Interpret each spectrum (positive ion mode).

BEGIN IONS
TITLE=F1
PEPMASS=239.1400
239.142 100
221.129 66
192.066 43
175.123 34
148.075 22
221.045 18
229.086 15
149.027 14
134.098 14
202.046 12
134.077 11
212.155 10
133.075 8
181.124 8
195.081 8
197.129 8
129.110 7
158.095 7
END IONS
Likely formula C12H18N2O3 ([M+H]+, ion C12H19N2O3+). Retention time: 3.6 min.

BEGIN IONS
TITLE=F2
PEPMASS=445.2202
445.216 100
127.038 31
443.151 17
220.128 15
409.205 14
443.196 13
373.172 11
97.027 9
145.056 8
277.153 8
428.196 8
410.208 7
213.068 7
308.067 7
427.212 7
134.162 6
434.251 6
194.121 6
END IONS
Mass differences fit NH3 to 428.196, H2O to 427.212. Retention time: 3.4 min.

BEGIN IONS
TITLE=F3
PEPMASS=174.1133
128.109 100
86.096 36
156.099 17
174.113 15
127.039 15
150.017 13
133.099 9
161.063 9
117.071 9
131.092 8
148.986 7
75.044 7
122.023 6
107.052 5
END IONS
Likely formula C8H15NO3 ([M+H]+, ion C8H16NO3+). Retention time: 3.6 min.

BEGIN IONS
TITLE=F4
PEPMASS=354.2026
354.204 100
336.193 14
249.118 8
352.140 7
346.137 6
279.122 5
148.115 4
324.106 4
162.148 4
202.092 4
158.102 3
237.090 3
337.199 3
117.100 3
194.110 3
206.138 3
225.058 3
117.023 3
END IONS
Mass differences fit H2O to 336.193. By mass alone: 162.148 C8H20NO2+. Retention time: 3.4 min.

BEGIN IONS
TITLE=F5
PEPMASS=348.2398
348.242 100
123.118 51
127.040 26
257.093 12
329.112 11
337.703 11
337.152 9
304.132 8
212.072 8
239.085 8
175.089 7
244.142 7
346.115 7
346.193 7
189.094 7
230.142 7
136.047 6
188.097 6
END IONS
By mass alone: 123.118 C9H15+. Retention time: 3.4 min.

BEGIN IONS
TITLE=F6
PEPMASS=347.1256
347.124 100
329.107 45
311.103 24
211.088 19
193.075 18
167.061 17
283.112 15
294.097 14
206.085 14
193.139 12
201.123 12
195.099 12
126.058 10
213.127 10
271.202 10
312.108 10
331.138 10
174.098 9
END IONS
Ion formula probably C17H19N2O6+. This scan alone may not settle the call. Retention time: 3.5 min.

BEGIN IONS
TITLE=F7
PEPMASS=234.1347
234.135 100 C10H20NO5+ (precursor)
104.070 44 C4H10NO2+
216.124 26 C10H18NO4+
202.110 15
221.064 10
198.111 8
203.110 6
184.096 5 C9H14NO3+
187.097 4 C9H15O4+
230.069 4
140.071 4 C7H10NO2+
225.017 3
81.032 3
222.061 3
143.036 3
213.058 3
175.122 3
182.084 3
END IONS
Likely formula C10H19NO5 ([M+H]+, ion C10H20NO5+). Estimated probability 0.76. Retention time: 3.4 min.
Possible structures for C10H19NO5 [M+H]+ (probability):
Hopantenic acid, CC(C)(CO)C(O)C(=O)NCCCC(=O)O, p=26%
Methyl pantothenate, COC(=O)CCNC(=O)C(O)C(C)(C)CO, p=14%
CC(CC(=O)O)NC(=O)C(O)C(C)(C)CO, p=4%
something else, p=56%

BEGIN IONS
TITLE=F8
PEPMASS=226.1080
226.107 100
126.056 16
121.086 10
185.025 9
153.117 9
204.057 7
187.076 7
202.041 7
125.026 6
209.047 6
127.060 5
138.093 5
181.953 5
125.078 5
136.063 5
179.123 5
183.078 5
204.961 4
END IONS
Ion formula probably C11H16NO4+. This scan alone may not settle the call. Retention time: 3.3 min.

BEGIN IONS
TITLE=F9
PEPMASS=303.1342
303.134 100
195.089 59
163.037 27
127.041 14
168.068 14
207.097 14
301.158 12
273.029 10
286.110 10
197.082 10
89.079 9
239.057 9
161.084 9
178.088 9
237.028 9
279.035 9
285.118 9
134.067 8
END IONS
Ion formula probably C16H19N2O4+. This scan alone may not settle the call. Retention time: 3.5 min.

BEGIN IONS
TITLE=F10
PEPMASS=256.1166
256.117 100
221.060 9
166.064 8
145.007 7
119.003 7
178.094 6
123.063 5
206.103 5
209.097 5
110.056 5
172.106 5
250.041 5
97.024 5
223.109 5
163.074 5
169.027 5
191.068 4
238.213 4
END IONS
Ion formula probably C10H19NNaO5+. Another ion of the same compound would help confirm this. Retention time: 3.4 min.

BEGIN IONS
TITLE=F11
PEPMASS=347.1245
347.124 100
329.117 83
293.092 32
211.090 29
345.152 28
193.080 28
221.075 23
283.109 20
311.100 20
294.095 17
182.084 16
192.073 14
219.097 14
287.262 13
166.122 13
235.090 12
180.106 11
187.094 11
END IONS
Ion formula probably C17H19N2O6+. Retention time: 3.5 min.

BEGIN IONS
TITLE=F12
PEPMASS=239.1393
239.140 100 C12H19N2O3+ (precursor)
221.130 80 C12H17N2O2+
175.124 25 C11H15N2+
222.139 22
163.072 12
221.068 11
149.105 11
206.042 10
190.062 9
131.059 8
119.058 8
176.128 8
199.030 8
124.979 7
194.117 7 C11H16NO2+
216.999 7
124.076 7 C7H10NO+
222.104 7
END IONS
Likely formula C12H18N2O3 ([M+H]+, ion C12H19N2O3+). This scan alone may not settle the call. Estimated probability 0.77. Retention time: 3.5 min.

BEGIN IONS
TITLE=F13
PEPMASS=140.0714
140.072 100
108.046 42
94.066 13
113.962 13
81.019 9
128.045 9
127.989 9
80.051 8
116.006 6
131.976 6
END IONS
Likely formula C7H9NO2 ([M+H]+, ion C7H10NO2+). Retention time: 3.6 min.

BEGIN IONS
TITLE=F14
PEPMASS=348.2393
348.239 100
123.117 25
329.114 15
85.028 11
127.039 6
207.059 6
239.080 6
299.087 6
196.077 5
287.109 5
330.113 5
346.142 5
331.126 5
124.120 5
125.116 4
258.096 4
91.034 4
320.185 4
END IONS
By mass alone: 123.117 C9H15+, 85.028 C4H5O2+. Retention time: 3.5 min.

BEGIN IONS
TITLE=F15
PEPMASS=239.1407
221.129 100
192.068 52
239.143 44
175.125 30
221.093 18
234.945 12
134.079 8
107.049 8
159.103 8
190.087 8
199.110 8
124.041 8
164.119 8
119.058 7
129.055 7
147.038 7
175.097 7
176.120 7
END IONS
The ion is C12H19N2O3+. This scan alone may not settle the call. Retention time: 3.6 min.

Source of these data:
Organism or sample type: Mus musculus
MS platform: maXis
Study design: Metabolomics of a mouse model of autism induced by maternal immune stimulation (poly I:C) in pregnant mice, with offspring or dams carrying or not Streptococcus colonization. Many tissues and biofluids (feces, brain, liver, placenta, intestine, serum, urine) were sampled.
Material: liver
Treatment: poly I:C, no Streptococcus
Data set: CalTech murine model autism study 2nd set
